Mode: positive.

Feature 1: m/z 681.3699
59.0500 (1), 70.0660 (2), 73.0292 (3, C3H5O2+), 73.0657 (1), 74.0972 (5), 87.0448 (5, C4H7O2+), 89.0603 (25, C4H9O2+), 90.0638 (1), 105.0338 (1), 107.0707 (1, C4H11O3+), 113.0602 (9, C6H9O2+), 114.0634 (1), 133.0862 (8), 135.0804 (1), 177.1127 (1), 225.1120 (1, C12H17O4+), 595.3322 (3), 596.3307 (1), 681.3662 (100, precursor)
Which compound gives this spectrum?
[M+Na]+ of C30H58O15; best candidate, uncertain: C=C(C)C(=O)OCCOCCOCCOCCOCCOCCOCCOCCOCCOCCOCCOCCOCCO. Another ion of the same compound would help confirm this. Estimated probability 0.51. tR 10.6 min.

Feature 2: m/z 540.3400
87.0447 (12, C4H7O2+), 89.0603 (100, C4H9O2+), 90.0634 (4), 103.0393 (5, C4H7O3+), 113.0600 (68, C6H9O2+), 114.0637 (5), 131.0700 (4, C6H11O3+), 133.0861 (48), 151.1118 (10, C10H15O+), 153.0907 (6), 169.0865 (4, C9H13O3+), 169.1224 (5, C10H17O2+), 177.0887 (5), 177.1137 (8, C8H17O4+), 179.1066 (23, C11H15O2+), 195.1019 (14, C11H15O3+), 197.1173 (70, C11H17O3+), 198.1210 (9), 239.1276 (39, C13H19O4+), 240.1313 (7), 241.1434 (77, C13H21O4+), 242.1468 (13)
What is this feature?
Ion formula probably C25H50NO11+. Estimated probability 0.65. tR 10.7 min.

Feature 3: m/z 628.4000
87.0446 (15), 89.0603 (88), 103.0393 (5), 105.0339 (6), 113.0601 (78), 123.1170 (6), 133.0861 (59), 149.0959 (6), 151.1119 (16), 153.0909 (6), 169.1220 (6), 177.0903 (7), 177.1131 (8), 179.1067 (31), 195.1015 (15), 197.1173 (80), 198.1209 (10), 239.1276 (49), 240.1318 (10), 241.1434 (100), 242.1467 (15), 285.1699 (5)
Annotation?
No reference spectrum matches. Formula: undetermined. Fragments with one fitting formula: 123.1170 C9H15+, 89.0603 C4H9O2+, 87.0446 C4H7O2+. tR 10.7 min.

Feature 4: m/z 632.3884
69.0343 (7, C4H5O+), 70.0659 (2), 73.0291 (3), 73.0654 (1), 74.0972 (2), 87.0447 (5, C4H7O2+), 89.0603 (39, C4H9O2+), 90.0638 (2), 107.0709 (2), 113.0601 (100, C6H9O2+), 114.0634 (7), 115.0758 (3), 133.0861 (12), 157.0855 (1), 201.0910 (1)
Best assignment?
[M+NH4]+ of C28H54O14; best candidate, uncertain: C=C(C)C(=O)OCCOCCOCCOCCOCCOCCOCCOCCOCCOCCOCCOCCO. Estimated probability 0.63. tR 10.7 min.
Candidates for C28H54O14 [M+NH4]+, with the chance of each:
- C=C(C)C(=O)OCCOCCOCCOCCOCCOCCOCCOCCOCCOCCOCCOCCO (63%)
- not listed (37%)

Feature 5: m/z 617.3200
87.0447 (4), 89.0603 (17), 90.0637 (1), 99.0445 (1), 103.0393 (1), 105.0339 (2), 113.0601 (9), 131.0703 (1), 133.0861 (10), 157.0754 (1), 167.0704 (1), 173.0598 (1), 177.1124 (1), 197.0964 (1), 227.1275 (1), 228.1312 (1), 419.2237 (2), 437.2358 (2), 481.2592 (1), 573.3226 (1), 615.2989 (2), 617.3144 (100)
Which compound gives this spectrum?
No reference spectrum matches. Candidate ion formulas, none certain: C29H50N2O10P+ 0.14. Fragments with one fitting formula: 89.0603 C4H9O2+, 87.0447 C4H7O2+. tR 10.8 min.

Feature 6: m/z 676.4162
59.0500 (3), 69.0342 (8, C4H5O+), 70.0659 (10), 73.0292 (16, C3H5O2+), 73.0654 (2), 74.0971 (10), 83.0498 (2), 86.0972 (5), 87.0447 (15, C4H7O2+), 89.0603 (98, C4H9O2+), 90.0635 (3), 92.0452 (2), 105.0340 (4, C7H5O+), 107.0702 (2), 113.0601 (100, C6H9O2+), 114.0635 (8), 115.0754 (2), 131.0701 (2), 133.0861 (32), 153.0905 (3), 201.0908 (6), 481.2615 (5)
Best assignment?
[M+NH4]+ of C30H58O15; best candidate, uncertain: C=C(C)C(=O)OCCOCCOCCOCCOCCOCCOCCOCCOCCOCCOCCOCCOCCO. Estimated probability 0.61. tR 10.7 min.
Candidates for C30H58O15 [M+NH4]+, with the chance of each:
- C=C(C)C(=O)OCCOCCOCCOCCOCCOCCOCCOCCOCCOCCOCCOCCOCCO (61%)
- not listed (39%)

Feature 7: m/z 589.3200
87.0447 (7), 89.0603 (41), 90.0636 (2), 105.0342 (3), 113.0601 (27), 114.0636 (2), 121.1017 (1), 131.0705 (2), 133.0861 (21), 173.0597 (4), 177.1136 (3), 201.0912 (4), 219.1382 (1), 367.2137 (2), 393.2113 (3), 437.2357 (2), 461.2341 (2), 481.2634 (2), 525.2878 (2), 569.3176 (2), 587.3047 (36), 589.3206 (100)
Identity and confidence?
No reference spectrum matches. Candidate ion formulas, none certain: C33H49O7S+ 0.34. Fragments with one fitting formula: 89.0603 C4H9O2+, 87.0447 C4H7O2+. tR 10.8 min.

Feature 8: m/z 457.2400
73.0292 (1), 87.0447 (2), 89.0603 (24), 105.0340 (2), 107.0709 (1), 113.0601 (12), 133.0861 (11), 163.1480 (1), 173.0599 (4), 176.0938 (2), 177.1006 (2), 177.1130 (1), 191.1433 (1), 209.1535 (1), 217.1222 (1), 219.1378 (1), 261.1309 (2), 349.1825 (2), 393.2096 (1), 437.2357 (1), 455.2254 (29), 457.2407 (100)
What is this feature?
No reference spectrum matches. Formula: undetermined. Fragments with one fitting formula: 89.0603 C4H9O2+, 87.0447 C4H7O2+. tR 10.9 min.

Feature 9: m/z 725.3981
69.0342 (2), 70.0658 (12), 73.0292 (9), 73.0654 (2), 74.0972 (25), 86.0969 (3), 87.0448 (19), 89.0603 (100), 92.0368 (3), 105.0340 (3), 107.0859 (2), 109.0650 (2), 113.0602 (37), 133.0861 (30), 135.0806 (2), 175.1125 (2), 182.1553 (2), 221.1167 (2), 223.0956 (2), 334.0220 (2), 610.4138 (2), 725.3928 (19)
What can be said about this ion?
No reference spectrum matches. Formula: undetermined. Fragments with one fitting formula: 113.0602 C6H9O2+, 89.0603 C4H9O2+, 87.0448 C4H7O2+, 74.0972 C4H12N+, 73.0292 C3H5O2+, 70.0658 C4H8N+. tR 10.7 min.

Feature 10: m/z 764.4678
69.0343 (8, C4H5O+), 70.0660 (2), 73.0292 (2), 73.0657 (1), 74.0973 (2), 87.0447 (6, C4H7O2+), 89.0603 (35, C4H9O2+), 90.0637 (2), 107.0707 (1), 113.0601 (100, C6H9O2+), 114.0634 (8), 133.0861 (10), 157.0863 (1), 175.1191 (1), 177.1129 (1), 181.0863 (2)
Best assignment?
[M+NH4]+ of C34H66O17; best candidate, uncertain: C=C(C)C(=O)OCCOCCOCCOCCOCCOCCOCCOCCOCCOCCOCCOCCOCCOCCOCCO. Estimated probability 0.63. tR 10.7 min.
Candidates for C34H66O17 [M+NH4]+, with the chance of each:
- C=C(C)C(=O)OCCOCCOCCOCCOCCOCCOCCOCCOCCOCCOCCOCCOCCOCCOCCO (63%)
- not listed (37%)

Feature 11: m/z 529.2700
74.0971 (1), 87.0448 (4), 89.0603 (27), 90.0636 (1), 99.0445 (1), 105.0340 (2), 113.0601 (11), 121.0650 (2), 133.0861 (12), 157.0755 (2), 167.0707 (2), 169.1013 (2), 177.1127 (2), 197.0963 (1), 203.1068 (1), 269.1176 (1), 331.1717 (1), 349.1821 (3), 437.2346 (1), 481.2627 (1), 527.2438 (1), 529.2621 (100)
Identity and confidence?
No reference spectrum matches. Formula: undetermined. Fragments with one fitting formula: 169.1013 C13H13+, 89.0603 C4H9O2+, 87.0448 C4H7O2+, 74.0971 C4H12N+. tR 10.8 min.

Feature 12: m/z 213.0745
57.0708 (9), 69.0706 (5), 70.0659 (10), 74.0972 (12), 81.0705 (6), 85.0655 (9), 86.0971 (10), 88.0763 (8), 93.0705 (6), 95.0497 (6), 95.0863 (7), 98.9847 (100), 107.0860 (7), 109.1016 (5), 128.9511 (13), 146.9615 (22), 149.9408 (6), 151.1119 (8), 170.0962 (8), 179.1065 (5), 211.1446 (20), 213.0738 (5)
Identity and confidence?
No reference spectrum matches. Formula: undetermined. Fragments with one fitting formula: 109.1016 C8H13+, 107.0860 C8H11+, 95.0497 C6H7O+, 93.0705 C7H9+, 85.0655 C5H9O+, 81.0705 C6H9+, 70.0659 C4H8N+, 69.0706 C5H9+, 57.0708 C4H9+. tR 10.8 min.

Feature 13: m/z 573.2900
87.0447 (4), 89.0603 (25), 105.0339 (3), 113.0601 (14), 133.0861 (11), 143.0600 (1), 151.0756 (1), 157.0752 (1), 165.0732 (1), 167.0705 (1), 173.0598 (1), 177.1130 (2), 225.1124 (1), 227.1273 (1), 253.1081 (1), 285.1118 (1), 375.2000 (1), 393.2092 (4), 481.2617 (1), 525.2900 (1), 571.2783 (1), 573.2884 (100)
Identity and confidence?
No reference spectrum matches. Formula: undetermined. Fragments with one fitting formula: 89.0603 C4H9O2+, 87.0447 C4H7O2+. tR 10.9 min.

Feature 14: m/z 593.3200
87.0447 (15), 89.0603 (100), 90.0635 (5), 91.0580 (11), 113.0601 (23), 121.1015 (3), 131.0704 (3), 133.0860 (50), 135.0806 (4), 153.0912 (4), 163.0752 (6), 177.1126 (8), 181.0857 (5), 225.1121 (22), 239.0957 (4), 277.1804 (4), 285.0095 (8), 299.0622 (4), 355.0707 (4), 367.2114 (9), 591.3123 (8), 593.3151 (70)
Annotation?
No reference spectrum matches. Formula: undetermined. Fragments with one fitting formula: 89.0603 C4H9O2+, 87.0447 C4H7O2+. tR 10.7 min.

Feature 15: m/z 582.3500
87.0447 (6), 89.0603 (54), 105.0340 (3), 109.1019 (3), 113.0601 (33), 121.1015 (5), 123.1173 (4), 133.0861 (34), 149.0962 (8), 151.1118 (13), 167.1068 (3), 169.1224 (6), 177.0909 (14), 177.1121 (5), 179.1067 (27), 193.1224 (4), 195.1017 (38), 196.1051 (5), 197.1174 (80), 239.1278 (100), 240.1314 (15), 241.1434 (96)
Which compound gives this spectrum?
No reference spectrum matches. Candidate ion formulas, none certain: C27H52NO12+ 0.68. If right, neutral C27H48O12, [M+NH4]+. Under C27H52NO12+: fragment formulas: 241.1434 C13H21O4+, 239.1278 C13H19O4+, 197.1174 C11H17O3+, 195.1017 C11H15O3+, 179.1067 C11H15O2+, 177.1121 C8H17O4+, 177.0909 C11H13O2+, 169.1224 C10H17O2+, 151.1118 C10H15O+, 149.0962 C10H13O+, 121.1015 C9H13+, 113.0601 C6H9O2+, 89.0603 C4H9O2+, 87.0447 C4H7O2+. tR 10.9 min.

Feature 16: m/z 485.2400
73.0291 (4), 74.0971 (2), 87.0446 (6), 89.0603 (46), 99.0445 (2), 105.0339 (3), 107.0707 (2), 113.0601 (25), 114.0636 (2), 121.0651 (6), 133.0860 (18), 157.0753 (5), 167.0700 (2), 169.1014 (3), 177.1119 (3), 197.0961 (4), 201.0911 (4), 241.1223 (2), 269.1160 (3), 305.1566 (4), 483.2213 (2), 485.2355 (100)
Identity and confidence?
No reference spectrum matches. Formula: undetermined. Fragments with one fitting formula: 169.1014 C13H13+, 89.0603 C4H9O2+, 87.0446 C4H7O2+, 73.0291 C3H5O2+. tR 10.7 min.

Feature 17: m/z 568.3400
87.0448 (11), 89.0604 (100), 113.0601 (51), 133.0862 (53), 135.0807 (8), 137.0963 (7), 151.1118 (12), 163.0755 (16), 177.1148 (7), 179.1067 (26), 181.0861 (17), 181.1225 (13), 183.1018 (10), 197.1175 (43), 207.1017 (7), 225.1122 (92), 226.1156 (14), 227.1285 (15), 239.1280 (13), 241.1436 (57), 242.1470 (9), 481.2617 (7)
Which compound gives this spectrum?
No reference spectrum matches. Candidate ion formulas, none certain: C30H51NO7P+ 0.77. If right, neutral C30H50NO7P, [M+H]+. Under C30H51NO7P+: fragments: 241.1436 C13H21O4+, 239.1280 C13H19O4+, 227.1285 C12H19O4+, 225.1122 C12H17O4+, 207.1017 C12H15O3+, 197.1175 C11H17O3+, 183.1018 C10H15O3+, 181.1225 C11H17O2+, 181.0861 C10H13O3+, 179.1067 C11H15O2+, 163.0755 C10H11O2+, 151.1118 C10H15O+, 137.0963 C9H13O+, 135.0807 C9H11O+, 113.0601 C6H9O2+, 87.0448 C4H7O2+. tR 10.9 min.

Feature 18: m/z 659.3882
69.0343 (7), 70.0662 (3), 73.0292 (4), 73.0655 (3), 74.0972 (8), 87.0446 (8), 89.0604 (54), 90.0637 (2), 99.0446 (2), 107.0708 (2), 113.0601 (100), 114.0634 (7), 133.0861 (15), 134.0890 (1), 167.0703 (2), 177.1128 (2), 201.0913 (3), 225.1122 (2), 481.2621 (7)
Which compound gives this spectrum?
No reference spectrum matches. Formula: undetermined. Fragments with one fitting formula: 89.0604 C4H9O2+, 87.0446 C4H7O2+, 74.0972 C4H12N+, 69.0343 C4H5O+. tR 10.7 min.

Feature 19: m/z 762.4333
70.0659 (36, C4H8N+), 73.0291 (13, C3H5O2+), 74.0971 (13, C4H12N+), 87.0448 (16, C4H7O2+), 89.0603 (87), 95.0859 (13, C7H11+), 105.0341 (17, C7H5O+), 112.0868 (16, C5H10N3+), 113.0601 (64, C6H9O2+), 125.0962 (16, C8H13O+), 133.0645 (13, C9H9O+), 133.0860 (30), 135.0804 (17, C9H11O+), 158.0926 (27, C6H12N3O2+), 163.0752 (22, C10H11O2+), 175.1192 (84, C6H15N4O2+), 180.1021 (15, C10H14NO2+), 181.0861 (100, C10H13O3+), 485.2762 (35), 517.3024 (38), 534.3280 (26, C26H48NO10+), 535.3159 (33)
Identity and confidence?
Ion formula probably C38H60N5O11+. Estimated probability 0.78. tR 10.8 min.

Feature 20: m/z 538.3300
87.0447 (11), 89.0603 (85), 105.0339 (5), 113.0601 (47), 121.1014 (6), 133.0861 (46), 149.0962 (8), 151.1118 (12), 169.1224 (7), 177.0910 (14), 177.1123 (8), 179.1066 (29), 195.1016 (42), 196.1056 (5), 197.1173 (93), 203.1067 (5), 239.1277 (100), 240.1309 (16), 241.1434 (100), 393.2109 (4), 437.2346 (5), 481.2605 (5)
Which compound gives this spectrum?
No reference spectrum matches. Formula: undetermined. Fragments with one fitting formula: 121.1014 C9H13+, 89.0603 C4H9O2+, 87.0447 C4H7O2+. tR 10.8 min.

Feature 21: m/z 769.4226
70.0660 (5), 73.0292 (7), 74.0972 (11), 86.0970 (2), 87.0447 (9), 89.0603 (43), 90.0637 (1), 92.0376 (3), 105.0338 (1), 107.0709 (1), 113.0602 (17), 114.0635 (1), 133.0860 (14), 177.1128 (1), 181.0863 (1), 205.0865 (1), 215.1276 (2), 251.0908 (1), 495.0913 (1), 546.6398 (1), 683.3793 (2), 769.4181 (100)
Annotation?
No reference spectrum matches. Formula: undetermined. Fragments with one fitting formula: 113.0602 C6H9O2+, 89.0603 C4H9O2+, 87.0447 C4H7O2+, 74.0972 C4H12N+, 73.0292 C3H5O2+, 70.0660 C4H8N+. tR 10.7 min.

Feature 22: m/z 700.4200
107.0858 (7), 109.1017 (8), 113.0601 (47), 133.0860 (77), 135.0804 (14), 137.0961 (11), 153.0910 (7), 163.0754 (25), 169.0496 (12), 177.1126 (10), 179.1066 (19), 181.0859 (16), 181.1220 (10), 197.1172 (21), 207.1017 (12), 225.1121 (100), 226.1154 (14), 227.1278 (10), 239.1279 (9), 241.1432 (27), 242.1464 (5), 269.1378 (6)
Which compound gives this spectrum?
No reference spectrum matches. Formula: undetermined. Fragments with one fitting formula: 109.1017 C8H13+, 107.0858 C8H11+. tR 10.8 min.

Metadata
Organism or sample type: Theonella swinhoei
Acquired on: Q Exactive
Strain: yellow chemotype
Dataset: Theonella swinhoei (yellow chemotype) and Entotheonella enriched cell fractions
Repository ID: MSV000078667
